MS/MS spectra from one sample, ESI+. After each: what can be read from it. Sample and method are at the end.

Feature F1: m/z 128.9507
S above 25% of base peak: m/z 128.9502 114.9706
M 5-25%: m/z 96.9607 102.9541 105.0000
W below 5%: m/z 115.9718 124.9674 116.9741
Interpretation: Likely inorganic or metal-containing ion. RT = 10.4 min

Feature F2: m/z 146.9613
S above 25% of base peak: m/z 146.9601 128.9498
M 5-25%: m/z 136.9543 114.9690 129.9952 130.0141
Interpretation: Likely inorganic or metal-containing ion. RT = 10.4 min

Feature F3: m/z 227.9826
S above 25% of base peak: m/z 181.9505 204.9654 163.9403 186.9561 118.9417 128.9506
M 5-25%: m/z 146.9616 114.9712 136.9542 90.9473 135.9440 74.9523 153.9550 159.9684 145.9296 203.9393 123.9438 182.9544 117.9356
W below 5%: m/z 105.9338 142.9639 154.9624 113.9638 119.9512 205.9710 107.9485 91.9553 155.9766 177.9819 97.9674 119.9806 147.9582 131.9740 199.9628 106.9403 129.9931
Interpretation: Likely inorganic or metal-containing ion. RT = 10.4 min

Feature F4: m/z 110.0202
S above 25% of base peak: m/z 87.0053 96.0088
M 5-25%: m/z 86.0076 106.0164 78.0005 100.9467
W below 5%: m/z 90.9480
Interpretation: Likely magnesium adduct ion: MgC2H4N3O+. RT = 10.5 min

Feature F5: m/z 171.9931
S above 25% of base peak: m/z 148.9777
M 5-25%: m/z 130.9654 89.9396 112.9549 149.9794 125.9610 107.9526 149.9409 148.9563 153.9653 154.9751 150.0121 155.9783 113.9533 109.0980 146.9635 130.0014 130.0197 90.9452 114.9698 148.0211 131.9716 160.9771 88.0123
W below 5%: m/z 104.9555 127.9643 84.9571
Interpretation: Likely inorganic or metal-containing ion. A better scan would help confirm this. RT = 10.5 min

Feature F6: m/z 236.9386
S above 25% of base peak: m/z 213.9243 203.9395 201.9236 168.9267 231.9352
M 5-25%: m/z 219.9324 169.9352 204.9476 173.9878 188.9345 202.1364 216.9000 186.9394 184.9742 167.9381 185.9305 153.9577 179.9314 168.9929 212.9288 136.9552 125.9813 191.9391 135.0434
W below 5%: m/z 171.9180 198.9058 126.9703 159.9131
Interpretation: Likely inorganic or metal-containing ion. RT = 10.7 min

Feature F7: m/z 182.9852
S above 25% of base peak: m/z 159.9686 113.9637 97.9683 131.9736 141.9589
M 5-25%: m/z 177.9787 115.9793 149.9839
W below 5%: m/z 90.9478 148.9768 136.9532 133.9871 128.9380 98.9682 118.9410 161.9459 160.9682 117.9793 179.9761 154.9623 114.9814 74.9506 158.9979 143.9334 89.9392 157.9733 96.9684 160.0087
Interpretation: Likely inorganic or metal-containing ion. RT = 10.7 min

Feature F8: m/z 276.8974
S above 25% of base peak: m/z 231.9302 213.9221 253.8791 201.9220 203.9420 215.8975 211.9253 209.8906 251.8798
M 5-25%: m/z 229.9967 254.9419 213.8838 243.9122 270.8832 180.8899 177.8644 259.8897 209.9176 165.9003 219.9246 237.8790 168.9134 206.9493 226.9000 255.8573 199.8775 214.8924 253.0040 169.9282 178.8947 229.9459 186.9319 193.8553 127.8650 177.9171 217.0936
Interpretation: Likely inorganic or metal-containing ion. A better scan would help confirm this. RT = 10.8 min

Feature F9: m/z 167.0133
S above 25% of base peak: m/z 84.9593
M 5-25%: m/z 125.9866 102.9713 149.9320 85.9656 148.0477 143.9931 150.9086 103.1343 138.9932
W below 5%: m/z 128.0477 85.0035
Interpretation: Likely calcium adduct ion: CaC5H7N2O2+. A better scan would help confirm this. RT = 10.8 min

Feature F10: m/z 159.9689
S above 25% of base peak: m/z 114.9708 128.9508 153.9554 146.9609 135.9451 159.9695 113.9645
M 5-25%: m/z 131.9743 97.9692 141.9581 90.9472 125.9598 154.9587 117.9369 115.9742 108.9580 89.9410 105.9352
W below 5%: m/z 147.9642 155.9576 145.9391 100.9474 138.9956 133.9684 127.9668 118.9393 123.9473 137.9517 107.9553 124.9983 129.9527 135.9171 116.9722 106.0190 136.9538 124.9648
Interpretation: Likely inorganic or metal-containing ion. RT = 10.8 min

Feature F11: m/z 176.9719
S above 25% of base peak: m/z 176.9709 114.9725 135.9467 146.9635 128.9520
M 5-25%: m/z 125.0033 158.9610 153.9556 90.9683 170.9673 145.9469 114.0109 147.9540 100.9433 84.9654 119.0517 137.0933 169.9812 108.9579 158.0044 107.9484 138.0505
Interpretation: Likely iron adduct ion: FeC3H7NO4+. RT = 10.9 min

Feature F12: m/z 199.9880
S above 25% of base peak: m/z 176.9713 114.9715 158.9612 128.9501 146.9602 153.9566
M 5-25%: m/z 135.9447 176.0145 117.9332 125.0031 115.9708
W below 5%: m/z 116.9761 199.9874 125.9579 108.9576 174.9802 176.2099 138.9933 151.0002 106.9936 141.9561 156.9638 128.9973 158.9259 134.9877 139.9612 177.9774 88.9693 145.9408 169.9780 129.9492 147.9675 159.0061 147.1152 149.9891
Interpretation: Likely inorganic or metal-containing ion. RT = 10.9 min

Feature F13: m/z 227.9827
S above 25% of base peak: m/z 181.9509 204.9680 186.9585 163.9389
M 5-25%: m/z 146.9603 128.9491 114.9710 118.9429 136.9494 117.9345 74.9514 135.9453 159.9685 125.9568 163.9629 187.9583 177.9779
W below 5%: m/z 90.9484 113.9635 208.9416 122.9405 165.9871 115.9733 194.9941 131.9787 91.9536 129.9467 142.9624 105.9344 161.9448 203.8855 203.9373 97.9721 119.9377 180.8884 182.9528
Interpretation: Likely inorganic or metal-containing ion. RT = 11.0 min

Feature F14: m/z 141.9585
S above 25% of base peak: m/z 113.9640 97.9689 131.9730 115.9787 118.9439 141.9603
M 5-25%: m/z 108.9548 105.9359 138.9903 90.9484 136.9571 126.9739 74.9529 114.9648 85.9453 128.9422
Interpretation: Likely inorganic or metal-containing ion. RT = 11.0 min

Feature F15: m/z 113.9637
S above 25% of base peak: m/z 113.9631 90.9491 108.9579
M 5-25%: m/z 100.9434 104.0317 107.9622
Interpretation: Likely iron adduct ion: FeC2H4NO+. RT = 11.1 min

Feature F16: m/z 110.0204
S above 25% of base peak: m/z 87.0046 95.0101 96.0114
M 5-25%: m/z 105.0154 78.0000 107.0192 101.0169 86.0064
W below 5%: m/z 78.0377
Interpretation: Likely magnesium adduct ion: MgC2H4N3O+. A better scan would help confirm this. RT = 11.1 min

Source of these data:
Sample origin: Homo sapiens
Mass spectrometer: maXis
Extract: 90% ethanol
Method: RP C18 LC-MS/MS positive, maXis qTOF
Material: feces (swab extract)
Project: AMG 500 antibiotics 09222016
Repository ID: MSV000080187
